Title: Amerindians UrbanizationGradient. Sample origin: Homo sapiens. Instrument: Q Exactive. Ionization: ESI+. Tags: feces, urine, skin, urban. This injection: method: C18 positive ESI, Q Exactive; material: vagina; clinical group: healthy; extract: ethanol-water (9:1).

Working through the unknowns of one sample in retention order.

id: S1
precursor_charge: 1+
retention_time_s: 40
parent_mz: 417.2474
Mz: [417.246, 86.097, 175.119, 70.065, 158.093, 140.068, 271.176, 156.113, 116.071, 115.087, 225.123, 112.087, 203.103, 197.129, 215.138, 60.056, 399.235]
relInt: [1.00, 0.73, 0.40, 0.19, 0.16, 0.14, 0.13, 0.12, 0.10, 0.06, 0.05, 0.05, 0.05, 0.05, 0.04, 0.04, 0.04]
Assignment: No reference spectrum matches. Formula: undetermined. Fragments with one fitting formula: 116.071 C5H10NO2+, 115.087 C5H11N2O+, 86.097 C5H12N+, 70.065 C4H8N+. Often a marker: 86.097 (leucine or isoleucine immonium), 70.065 (proline immonium); isomers are possible.

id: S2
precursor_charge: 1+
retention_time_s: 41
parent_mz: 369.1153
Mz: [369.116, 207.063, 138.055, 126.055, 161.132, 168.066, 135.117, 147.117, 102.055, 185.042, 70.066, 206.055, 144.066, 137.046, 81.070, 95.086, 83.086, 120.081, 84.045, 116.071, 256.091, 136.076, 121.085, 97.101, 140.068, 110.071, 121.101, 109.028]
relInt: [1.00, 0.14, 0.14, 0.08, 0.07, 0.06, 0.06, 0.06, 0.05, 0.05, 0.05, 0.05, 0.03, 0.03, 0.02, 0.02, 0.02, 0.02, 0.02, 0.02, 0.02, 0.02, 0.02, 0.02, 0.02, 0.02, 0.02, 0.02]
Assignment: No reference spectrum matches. Formula: undetermined. Neutral losses: C6H10O5 to 207.063. Fragments with one fitting formula: 161.132 C12H17+, 147.117 C11H15+, 144.066 C6H10NO3+, 135.117 C10H15+, 120.081 C8H10N+, 116.071 C5H10NO2+, 102.055 C4H8NO2+, 97.101 C7H13+, 95.086 C7H11+, 84.045 C4H6NO+, 83.086 C6H11+, 81.070 C6H9+, 70.066 C4H8N+. Often a marker: 70.066 (proline immonium); isomers are possible.

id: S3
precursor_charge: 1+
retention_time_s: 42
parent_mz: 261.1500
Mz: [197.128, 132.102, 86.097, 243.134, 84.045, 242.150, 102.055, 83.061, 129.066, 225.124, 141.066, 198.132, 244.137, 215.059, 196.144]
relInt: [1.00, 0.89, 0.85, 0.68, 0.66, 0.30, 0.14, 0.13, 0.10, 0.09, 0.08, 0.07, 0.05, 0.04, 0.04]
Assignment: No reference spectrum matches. Formula: undetermined.

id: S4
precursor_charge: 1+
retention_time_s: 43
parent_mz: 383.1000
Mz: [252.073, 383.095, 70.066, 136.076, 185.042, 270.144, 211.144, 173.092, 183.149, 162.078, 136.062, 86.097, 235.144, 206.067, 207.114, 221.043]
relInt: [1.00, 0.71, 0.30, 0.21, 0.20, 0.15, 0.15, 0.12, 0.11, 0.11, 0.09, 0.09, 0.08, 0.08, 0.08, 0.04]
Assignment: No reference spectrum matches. Formula: undetermined. Fragments with one fitting formula: 86.097 C5H12N+, 70.066 C4H8N+. Often a marker: 70.066 (proline immonium); isomers are possible.

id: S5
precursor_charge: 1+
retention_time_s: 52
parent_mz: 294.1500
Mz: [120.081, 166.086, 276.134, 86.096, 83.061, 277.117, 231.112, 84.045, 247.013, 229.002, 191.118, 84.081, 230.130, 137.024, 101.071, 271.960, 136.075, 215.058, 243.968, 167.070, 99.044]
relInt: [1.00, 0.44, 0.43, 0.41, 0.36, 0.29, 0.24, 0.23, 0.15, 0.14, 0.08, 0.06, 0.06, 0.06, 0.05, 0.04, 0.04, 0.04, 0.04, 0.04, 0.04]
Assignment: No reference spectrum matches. Formula: undetermined. Fragments with one fitting formula: 120.081 C8H10N+, 101.071 C4H9N2O+, 86.096 C5H12N+, 84.081 C5H10N+, 84.045 C4H6NO+, 83.061 C4H7N2+. Often a marker: 120.081 (phenylalanine immonium), 86.096 (leucine or isoleucine immonium), 84.045 (glutamate or glutamine fragment); isomers are possible.

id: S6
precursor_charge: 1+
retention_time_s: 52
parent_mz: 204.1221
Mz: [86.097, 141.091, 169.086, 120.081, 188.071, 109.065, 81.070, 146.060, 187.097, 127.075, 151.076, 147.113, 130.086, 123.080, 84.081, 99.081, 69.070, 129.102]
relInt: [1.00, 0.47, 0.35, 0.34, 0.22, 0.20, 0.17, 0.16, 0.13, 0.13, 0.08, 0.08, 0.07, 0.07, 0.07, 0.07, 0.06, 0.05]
ann: [null, "C8H13O2+ (CH5NO2 lost)", "C9H13O3+ (H2O + NH3 lost)", null, null, "C7H9O+ (C2H9NO3 lost)", "C6H9+", null, "C9H15O4+ (NH3 lost)", "C7H11O2+ (C2H7NO2 lost)", "C9H11O2+ (2 H2O + NH3 lost)", null, null, null, null, "C6H11O+", "C5H9+", null]
Assignment: Ion formula probably C9H18NO4+.

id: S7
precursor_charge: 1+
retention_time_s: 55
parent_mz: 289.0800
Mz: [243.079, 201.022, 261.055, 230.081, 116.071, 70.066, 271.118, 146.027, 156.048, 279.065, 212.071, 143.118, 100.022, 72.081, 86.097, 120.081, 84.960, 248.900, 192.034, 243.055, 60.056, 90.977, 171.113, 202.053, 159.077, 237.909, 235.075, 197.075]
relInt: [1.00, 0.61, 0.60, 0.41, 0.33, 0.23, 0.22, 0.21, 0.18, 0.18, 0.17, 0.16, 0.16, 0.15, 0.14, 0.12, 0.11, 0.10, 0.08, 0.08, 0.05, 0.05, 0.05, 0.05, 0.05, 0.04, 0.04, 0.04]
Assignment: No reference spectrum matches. Formula: undetermined. Fragments with one fitting formula: 120.081 C8H10N+, 116.071 C5H10NO2+, 86.097 C5H12N+, 72.081 C4H10N+, 70.066 C4H8N+. Often a marker: 70.066 (proline immonium); isomers are possible.

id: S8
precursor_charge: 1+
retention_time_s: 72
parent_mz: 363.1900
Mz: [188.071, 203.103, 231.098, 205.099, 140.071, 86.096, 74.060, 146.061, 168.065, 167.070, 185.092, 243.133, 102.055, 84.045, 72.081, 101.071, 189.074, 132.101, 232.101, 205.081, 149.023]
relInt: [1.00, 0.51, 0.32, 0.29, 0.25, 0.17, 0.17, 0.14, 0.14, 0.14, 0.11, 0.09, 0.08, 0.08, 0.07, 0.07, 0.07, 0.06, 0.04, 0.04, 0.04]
ann: ["C11H10NO2+", "C8H15N2O4+", "C9H15N2O5+", null, "C7H10NO2+", "C5H12N+", "C3H8NO+", "C9H8NO+", "C8H10NO3+", "C9H11O3+", "C8H13N2O3+", "C11H19N2O4+", "C4H8NO2+", "C4H6NO+", "C4H10N+", "C4H9N2O+", null, "C6H14NO2+", null, "C7H13N2O5+", "C8H5O3+"]
Assignment: Ion formula probably C19H27N2O5+. This scan alone may not settle the call.

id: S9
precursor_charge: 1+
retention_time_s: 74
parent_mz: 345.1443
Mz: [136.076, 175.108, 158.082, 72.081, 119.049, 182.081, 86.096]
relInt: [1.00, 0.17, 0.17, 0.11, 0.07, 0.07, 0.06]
ann: ["C8H10NO+", "C7H15N2O3+", "C7H12NO3+", "C4H10N+", "C8H7O+", "C9H12NO3+", "C5H12N+"]
Assignment: Tentatively Tyr-Tyr, NC(Cc1ccc(O)cc1)C(=O)NC(Cc1ccc(O)cc1)C(=O)O or a related isomer (C18H20N2O5, [M+H]+). Class: Carboxylic acids and derivatives.
Chance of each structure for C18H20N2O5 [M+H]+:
Tyr-Tyr, NC(Cc1ccc(O)cc1)C(=O)NC(Cc1ccc(O)cc1)C(=O)O 0.34
something else 0.66

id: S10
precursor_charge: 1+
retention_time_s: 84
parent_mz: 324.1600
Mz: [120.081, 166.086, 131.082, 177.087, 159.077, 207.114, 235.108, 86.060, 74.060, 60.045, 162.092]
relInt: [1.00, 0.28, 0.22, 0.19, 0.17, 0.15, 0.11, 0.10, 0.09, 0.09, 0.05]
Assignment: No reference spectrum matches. Formula: undetermined. Fragments with one fitting formula: 120.081 C8H10N+, 86.060 C4H8NO+, 74.060 C3H8NO+, 60.045 C2H6NO+. Often a marker: 120.081 (phenylalanine immonium); isomers are possible.

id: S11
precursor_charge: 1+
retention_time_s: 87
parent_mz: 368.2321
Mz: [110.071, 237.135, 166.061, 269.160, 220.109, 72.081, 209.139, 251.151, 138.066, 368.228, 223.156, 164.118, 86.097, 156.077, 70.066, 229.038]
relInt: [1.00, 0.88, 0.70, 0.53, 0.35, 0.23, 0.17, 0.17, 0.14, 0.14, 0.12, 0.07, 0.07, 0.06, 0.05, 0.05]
ann: ["C5H8N3+", "C11H17N4O2+", "C7H8N3O2+", "C12H21N4O3+ (C5H9NO lost)", "C11H14N3O2+", "C4H10N+", "C10H17N4O+", "C12H19N4O2+", "C6H8N3O+", "C17H30N5O4+ (precursor)", "C11H19N4O+", "C9H14N3+", "C5H12N+", "C6H10N3O2+", "C4H8N+", null]
Assignment: Tentatively CC(C)CC(NC(=O)C(Cc1cnc[nH]1)NC(=O)C(N)C(C)C)C(=O)O or a related isomer (C17H29N5O4, [M+H]+).
Chance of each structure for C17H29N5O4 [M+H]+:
CCC(C)C(NC(=O)C(Cc1cnc[nH]1)NC(=O)C(N)C(C)C)C(=O)O 0.12
CC(C)CC(NC(=O)C(Cc1cnc[nH]1)NC(=O)C(N)C(C)C)C(=O)O 0.12
something else 0.76

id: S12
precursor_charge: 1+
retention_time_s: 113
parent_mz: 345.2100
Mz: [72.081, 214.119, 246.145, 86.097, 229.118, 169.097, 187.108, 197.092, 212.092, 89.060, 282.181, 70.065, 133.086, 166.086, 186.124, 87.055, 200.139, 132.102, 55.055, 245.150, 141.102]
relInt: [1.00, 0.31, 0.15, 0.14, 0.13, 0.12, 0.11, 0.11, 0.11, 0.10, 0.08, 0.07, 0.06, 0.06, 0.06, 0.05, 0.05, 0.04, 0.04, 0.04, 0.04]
ann: ["C4H10N+", "C9H16N3O3+", "C10H20N3O4+ (C5H9NO lost)", "C5H12N+", "C10H17N2O4+", "C8H13N2O2+", "C8H15N2O3+", "C9H13N2O3+", "C10H14NO4+", "C4H9O2+", "C14H24N3O3+ (CH5NO2 lost)", "C4H8N+", null, "C9H12NO2+", "C8H16N3O2+", "C3H7N2O+", "C9H18N3O2+", "C6H14NO2+", "C4H7+", "C11H21N2O4+", "C7H13N2O+"]
Assignment: Likely formula C15H28N4O5 ([M+H]+, ion C15H29N4O5+).

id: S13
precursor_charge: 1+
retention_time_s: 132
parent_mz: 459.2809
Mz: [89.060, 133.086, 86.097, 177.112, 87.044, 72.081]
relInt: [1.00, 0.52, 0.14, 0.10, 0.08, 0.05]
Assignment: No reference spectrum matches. Formula: undetermined. Fragments with one fitting formula: 89.060 C4H9O2+, 87.044 C4H7O2+, 86.097 C5H12N+. Often a marker: 89.060 (polyethylene glycol unit); isomers are possible.

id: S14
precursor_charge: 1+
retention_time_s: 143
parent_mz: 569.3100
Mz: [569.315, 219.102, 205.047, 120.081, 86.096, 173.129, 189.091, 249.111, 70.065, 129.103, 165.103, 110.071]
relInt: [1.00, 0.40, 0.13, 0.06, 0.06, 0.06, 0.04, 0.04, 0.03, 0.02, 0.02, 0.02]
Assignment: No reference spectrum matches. Formula: undetermined. Fragments with one fitting formula: 129.103 C6H13N2O+, 120.081 C8H10N+, 86.096 C5H12N+, 70.065 C4H8N+. Often a marker: 120.081 (phenylalanine immonium), 86.096 (leucine or isoleucine immonium); isomers are possible.

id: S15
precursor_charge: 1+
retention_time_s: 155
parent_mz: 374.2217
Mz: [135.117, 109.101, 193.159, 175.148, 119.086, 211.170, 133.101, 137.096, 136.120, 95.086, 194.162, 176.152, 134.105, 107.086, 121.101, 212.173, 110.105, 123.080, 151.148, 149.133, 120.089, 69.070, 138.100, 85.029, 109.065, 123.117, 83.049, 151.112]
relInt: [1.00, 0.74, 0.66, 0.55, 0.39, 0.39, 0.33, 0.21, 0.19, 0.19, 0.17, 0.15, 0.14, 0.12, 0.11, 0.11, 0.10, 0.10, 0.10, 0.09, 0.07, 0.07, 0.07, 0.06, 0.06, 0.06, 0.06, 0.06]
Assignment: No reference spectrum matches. Formula: undetermined. Fragments with one fitting formula: 151.148 C11H19+, 149.133 C11H17+, 135.117 C10H15+, 123.117 C9H15+, 119.086 C9H11+, 109.101 C8H13+, 107.086 C8H11+, 95.086 C7H11+, 85.029 C4H5O2+, 69.070 C5H9+.

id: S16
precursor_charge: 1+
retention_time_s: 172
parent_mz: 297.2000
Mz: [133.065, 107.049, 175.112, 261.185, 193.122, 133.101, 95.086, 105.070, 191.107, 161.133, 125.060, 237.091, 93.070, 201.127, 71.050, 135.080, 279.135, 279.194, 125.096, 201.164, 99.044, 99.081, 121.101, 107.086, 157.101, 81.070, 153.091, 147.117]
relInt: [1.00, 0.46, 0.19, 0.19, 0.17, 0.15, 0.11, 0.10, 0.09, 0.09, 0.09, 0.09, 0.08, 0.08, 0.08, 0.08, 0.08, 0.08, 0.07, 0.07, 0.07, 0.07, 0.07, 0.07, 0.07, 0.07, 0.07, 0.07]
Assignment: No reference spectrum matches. Formula: undetermined. Fragments with one fitting formula: 161.133 C12H17+, 147.117 C11H15+, 107.086 C8H11+, 105.070 C8H9+, 95.086 C7H11+, 93.070 C7H9+, 81.070 C6H9+, 71.050 C4H7O+.

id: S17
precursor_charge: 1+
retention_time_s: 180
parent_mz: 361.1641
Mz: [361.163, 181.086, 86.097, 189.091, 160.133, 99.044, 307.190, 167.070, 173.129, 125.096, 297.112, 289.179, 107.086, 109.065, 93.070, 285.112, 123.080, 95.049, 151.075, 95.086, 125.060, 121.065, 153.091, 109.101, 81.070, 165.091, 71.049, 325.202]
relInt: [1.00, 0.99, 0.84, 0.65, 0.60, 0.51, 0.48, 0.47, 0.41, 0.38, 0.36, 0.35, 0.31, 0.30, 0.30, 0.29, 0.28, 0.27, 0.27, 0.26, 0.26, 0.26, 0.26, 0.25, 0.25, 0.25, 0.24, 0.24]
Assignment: Possibly a dimer of the ion at 181.086. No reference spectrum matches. Formula: undetermined. Fragments with one fitting formula: 109.101 C8H13+, 109.065 C7H9O+, 107.086 C8H11+, 95.086 C7H11+, 93.070 C7H9+, 86.097 C5H12N+, 81.070 C6H9+, 71.049 C4H7O+. Often a marker: 86.097 (leucine or isoleucine immonium); isomers are possible.

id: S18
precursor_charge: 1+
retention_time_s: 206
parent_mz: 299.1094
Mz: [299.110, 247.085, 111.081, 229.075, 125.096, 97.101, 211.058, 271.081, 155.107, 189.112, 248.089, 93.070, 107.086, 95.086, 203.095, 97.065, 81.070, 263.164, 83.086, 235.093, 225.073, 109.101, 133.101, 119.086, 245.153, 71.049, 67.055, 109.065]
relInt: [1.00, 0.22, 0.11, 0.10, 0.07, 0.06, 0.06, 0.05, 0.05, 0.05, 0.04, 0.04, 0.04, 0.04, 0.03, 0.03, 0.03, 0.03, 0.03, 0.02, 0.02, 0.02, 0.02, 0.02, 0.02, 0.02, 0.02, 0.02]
ann: ["C12H20NaO7+ (precursor)", null, "C7H11O+", null, null, "C7H13+", "C8H12NaO5+ (C4H8O2 lost)", null, "C9H15O2+", "C9H17O4+", null, "C7H9+", "C8H11+", "C7H11+", null, "C6H9O+", "C6H9+", null, "C6H11+", "C11H16NaO4+ (CH2O2 + H2O lost)", "C9H14NaO5+ (C3H6O2 lost)", "C8H13+", null, "C9H11+", null, "C4H7O+", "C5H7+", "C7H9O+"]
Assignment: Ion formula probably C12H20NaO7+.

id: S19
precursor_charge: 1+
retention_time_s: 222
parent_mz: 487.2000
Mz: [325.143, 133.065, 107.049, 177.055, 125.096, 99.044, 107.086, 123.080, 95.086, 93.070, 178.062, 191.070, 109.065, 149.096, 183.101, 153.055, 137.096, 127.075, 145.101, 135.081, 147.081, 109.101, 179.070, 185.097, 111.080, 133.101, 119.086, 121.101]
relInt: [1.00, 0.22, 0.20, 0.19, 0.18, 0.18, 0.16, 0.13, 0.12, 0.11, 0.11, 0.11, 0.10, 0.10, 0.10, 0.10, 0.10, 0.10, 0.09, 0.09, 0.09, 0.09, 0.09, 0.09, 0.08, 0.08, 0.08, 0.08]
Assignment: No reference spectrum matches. Ranked ion formulas (unconfirmed): C23H35O9S+, score 0.29. Fragments with one fitting formula: 145.101 C11H13+, 119.086 C9H11+, 109.101 C8H13+, 107.086 C8H11+, 95.086 C7H11+, 93.070 C7H9+.
